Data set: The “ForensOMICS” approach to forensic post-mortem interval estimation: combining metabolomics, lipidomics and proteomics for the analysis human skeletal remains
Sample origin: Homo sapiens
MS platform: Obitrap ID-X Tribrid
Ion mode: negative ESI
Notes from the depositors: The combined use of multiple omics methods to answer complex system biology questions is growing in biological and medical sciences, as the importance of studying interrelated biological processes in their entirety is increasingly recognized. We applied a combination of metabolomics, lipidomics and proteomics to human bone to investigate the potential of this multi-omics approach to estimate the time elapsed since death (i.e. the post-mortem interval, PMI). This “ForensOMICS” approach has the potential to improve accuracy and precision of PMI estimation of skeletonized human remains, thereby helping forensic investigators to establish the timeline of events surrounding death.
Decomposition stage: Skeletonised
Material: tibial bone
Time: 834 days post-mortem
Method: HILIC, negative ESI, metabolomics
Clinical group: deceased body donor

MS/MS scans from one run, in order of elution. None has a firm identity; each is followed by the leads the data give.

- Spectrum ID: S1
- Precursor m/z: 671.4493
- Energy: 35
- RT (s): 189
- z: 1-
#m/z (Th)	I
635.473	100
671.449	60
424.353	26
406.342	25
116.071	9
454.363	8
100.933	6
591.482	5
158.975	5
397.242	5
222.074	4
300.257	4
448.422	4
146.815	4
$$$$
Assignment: Ion formula C38H62F3O6-; adduct and structure open. Another ion of the same compound would help confirm this.

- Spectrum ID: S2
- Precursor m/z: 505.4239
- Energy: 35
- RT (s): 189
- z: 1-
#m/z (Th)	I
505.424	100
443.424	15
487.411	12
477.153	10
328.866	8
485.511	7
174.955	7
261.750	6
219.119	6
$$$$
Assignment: Tentative composition C32H57O4-.

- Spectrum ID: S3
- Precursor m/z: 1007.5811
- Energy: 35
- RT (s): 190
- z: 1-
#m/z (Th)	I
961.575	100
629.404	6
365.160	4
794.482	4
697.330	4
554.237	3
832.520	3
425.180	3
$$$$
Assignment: Tentative composition C57H79N6O10-. Estimated probability 0.69.
Peak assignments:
  m/z 961.575 C56H77N6O8- (CH2O2 lost)

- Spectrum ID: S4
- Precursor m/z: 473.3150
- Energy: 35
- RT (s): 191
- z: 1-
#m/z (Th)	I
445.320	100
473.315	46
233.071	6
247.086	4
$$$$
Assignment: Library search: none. Formula candidates: C31H41N2O2-, score 0.26. Mass differences fit CO to 445.320.

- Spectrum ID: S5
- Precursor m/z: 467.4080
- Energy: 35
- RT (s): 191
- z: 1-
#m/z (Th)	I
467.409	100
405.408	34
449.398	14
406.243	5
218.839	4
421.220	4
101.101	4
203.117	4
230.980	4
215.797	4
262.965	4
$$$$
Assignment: Likely formula C29H56O4 ([M-H]-, ion C29H55O4-). Class: Fatty Acyls. This scan alone may not settle the call. Estimated probability 0.91.
Peak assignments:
  m/z 405.408 C28H53O- (CH2O3 lost)
  m/z 449.398 C29H53O3- (H2O lost)
  m/z 467.409 precursor
Structure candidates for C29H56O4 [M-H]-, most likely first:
  nonacosanedioic acid, O=C(O)CCCCCCCCCCCCCCCCCCCCCCCCCCCC(=O)O: 13%
  2,2-bis(8-methylnonyl)nonanedioic acid, CC(C)CCCCCCCC(CCCCCCCC(C)C)(CCCCCCC(=O)O)C(=O)O: 4%
  something else: 83%

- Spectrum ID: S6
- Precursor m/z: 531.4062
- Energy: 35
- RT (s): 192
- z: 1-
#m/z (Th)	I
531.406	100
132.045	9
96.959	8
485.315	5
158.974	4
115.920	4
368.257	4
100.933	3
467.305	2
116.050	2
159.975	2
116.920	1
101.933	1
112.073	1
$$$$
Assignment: Likely formula C30H60O5S ([M-H]-, ion C30H59O5S-).

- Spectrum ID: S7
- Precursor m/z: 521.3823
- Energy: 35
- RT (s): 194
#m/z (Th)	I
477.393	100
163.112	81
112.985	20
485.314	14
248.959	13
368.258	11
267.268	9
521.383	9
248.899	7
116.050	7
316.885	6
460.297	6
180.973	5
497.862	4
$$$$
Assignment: Tentative composition C31H53O6-. Estimated probability 0.67.
Peak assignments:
  m/z 163.112 C11H15O-
  m/z 267.268 C18H35O-
  m/z 477.393 C30H53O4- (CO2 lost)
  m/z 521.383 precursor

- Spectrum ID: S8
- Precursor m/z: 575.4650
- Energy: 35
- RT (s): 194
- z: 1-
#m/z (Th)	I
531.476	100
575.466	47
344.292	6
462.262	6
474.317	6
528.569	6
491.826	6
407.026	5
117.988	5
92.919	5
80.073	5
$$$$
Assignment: Ion formula C36H63O5-; adduct and structure open. This scan alone may not settle the call. Estimated probability 0.93.
Peak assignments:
  m/z 531.476 C35H63O3- (CO2 lost)
  m/z 575.466 precursor

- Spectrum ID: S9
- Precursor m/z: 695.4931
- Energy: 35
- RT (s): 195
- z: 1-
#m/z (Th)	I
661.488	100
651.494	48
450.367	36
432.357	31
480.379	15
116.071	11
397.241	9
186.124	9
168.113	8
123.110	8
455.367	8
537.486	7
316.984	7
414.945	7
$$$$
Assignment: Tentative composition C37H67N4O8-. This scan alone may not settle the call.

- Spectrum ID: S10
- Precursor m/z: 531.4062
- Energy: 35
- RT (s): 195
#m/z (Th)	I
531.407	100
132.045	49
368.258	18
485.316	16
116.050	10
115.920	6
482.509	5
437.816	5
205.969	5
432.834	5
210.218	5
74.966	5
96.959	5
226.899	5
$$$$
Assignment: Tentative composition C30H59O5S-. This scan alone may not settle the call. The spectrum may be mixed.

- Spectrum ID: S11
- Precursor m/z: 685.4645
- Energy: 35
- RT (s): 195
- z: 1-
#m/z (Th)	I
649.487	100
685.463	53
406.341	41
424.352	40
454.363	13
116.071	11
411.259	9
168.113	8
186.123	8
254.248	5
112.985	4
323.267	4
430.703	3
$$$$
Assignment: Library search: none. No confident formula. Mass differences fit HCl to 649.487.

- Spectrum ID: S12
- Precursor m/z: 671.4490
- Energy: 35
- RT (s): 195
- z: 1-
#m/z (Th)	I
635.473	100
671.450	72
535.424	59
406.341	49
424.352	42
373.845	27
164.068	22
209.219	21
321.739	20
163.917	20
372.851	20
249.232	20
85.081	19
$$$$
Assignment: Ion formula C38H62F3O6-; adduct and structure open. Another ion of the same compound would help confirm this. Much of the strong signal is not assigned to this ion.

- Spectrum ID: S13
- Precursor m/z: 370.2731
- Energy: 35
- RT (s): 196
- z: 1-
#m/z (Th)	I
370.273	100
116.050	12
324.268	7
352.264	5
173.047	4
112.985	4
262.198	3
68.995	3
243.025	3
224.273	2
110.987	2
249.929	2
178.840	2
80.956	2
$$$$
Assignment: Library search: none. Formula candidates: C24H36NO2-, score 0.89. If C24H36NO2-: peaks explained: 352.264 C24H34NO-, 324.268 C23H34N-, 116.050 C8H6N-. Mass differences fit H2O to 352.264, CH2O2 to 324.268.

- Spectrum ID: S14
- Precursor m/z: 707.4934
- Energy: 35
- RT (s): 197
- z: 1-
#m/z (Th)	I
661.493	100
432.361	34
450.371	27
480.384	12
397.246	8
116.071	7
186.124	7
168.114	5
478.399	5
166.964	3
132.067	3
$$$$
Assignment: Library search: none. Formula candidates: C36H72N2O9P-, score 0.10.

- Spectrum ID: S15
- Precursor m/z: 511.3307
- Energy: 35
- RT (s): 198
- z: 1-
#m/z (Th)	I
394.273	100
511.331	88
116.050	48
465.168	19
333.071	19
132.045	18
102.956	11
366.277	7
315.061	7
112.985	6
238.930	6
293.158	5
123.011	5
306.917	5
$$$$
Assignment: Tentative composition C34H43N2O2-. Estimated probability 0.54.
Peak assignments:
  m/z 116.050 C8H6N-
  m/z 132.045 C8H6NO-
  m/z 366.277 C25H36NO- (C9H7NO lost)
  m/z 394.273 C26H36NO2- (C8H7N lost)
  m/z 511.331 precursor

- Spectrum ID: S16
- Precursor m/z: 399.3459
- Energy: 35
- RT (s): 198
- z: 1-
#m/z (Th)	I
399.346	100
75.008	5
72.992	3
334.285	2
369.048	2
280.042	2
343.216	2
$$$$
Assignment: Ion formula C24H47O4-; adduct and structure open. This scan alone may not settle the call. Estimated probability 0.94.
Peak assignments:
  m/z 72.992 C2HO3-
  m/z 75.008 C2H3O3-
  m/z 399.346 precursor

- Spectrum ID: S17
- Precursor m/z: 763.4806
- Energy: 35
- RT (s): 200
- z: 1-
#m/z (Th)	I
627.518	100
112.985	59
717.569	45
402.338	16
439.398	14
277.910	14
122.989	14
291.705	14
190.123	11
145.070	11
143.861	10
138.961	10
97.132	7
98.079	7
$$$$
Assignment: Tentative composition C38H68N4NaO10-. Another ion of the same compound would help confirm this. Estimated probability 0.86.
Peak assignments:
  m/z 112.985 C2H2NaO4-
  m/z 190.123 C12H16NO-

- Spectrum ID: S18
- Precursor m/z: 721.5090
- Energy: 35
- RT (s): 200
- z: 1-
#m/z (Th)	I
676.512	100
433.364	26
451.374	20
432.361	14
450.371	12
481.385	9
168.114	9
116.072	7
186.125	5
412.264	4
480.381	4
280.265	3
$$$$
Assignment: Tentative composition C39H69N4O8-. This scan alone may not settle the call. Estimated probability 0.75.
Peak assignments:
  m/z 116.072 C5H10NO2-
  m/z 168.114 C8H14N3O-
  m/z 186.125 C8H16N3O2-
  m/z 432.361 C26H46N3O2-

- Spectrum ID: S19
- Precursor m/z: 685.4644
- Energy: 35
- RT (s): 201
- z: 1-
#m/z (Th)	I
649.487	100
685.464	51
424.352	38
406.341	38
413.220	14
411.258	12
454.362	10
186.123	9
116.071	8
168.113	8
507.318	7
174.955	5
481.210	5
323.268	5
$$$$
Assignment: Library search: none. No confident formula. Mass differences fit HCl to 649.487.

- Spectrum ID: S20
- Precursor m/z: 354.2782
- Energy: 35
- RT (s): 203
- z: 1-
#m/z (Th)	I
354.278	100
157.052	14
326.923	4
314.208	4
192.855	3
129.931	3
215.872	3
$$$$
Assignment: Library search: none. Formula candidates: C24H36NO-, score 0.10.

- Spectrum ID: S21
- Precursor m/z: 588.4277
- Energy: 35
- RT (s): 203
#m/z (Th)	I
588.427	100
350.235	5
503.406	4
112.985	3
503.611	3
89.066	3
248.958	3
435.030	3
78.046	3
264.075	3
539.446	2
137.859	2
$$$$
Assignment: Ion formula C32H62NO6S-; adduct and structure open. This scan alone may not settle the call.

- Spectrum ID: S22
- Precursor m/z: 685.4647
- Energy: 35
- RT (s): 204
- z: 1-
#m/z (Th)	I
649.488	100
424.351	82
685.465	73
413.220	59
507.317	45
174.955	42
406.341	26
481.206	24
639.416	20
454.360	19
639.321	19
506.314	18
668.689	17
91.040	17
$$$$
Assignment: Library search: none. No confident formula. Mass differences fit HCl to 649.488.

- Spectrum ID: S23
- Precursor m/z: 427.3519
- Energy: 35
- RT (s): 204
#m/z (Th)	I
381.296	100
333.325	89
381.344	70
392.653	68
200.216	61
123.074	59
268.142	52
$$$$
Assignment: Tentative composition C24H47N2O4-. This scan alone may not settle the call. Estimated probability 0.79.
Peak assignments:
  m/z 333.325 C22H41N2- (C2H6O4 lost)
  m/z 381.296 C23H41O4- (CH6N2 lost)
  m/z 381.344 C23H45N2O2- (CH2O2 lost)

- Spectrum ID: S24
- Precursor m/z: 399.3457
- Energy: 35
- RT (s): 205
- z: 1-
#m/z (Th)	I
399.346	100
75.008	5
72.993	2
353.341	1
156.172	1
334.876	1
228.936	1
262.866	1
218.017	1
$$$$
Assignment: Tentative composition C24H47O4-. This scan alone may not settle the call. Estimated probability 0.81.
Peak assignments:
  m/z 72.993 C2HO3-
  m/z 75.008 C2H3O3-
  m/z 353.341 C23H45O2- (CH2O2 lost)
  m/z 399.346 precursor

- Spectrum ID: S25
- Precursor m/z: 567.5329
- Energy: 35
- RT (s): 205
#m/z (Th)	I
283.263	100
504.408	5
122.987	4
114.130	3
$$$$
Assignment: Tentative composition C36H71O4-. Estimated probability 0.59.
Peak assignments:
  m/z 283.263 C18H35O2-

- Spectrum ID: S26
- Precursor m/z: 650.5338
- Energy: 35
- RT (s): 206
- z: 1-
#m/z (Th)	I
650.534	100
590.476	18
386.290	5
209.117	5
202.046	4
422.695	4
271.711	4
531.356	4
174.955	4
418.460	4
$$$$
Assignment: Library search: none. Formula candidates: C39H72NO6-, score 0.55. If right, neutral C39H73NO6, [M-H]-. If C39H72NO6-: fragment formulas: 590.476 C36H64NO5-, 386.290 C21H40NO5-, 209.117 C12H17O3-.

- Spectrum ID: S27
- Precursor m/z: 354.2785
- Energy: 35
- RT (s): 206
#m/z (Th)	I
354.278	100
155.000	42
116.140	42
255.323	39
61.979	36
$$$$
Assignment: Tentative composition C24H36NO-. Another ion of the same compound would help confirm this. Much of the strong signal is not assigned to this ion.

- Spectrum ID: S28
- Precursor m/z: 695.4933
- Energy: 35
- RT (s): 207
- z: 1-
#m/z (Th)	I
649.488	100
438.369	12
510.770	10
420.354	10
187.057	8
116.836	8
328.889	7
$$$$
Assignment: Tentative composition C37H67N4O8-. This scan alone may not settle the call. Estimated probability 0.89.
Peak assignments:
  m/z 187.057 C3H11N2O7-
  m/z 649.488 C36H65N4O6- (CH2O2 lost)

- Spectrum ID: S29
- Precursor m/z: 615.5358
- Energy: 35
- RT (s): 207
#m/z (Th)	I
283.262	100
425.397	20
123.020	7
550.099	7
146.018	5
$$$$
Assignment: Tentative composition C40H71O4-. This scan alone may not settle the call. Estimated probability 0.84. The spectrum may be mixed.
Peak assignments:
  m/z 283.262 C18H35O2-
  m/z 425.397 C27H53O3- (C13H18O lost)
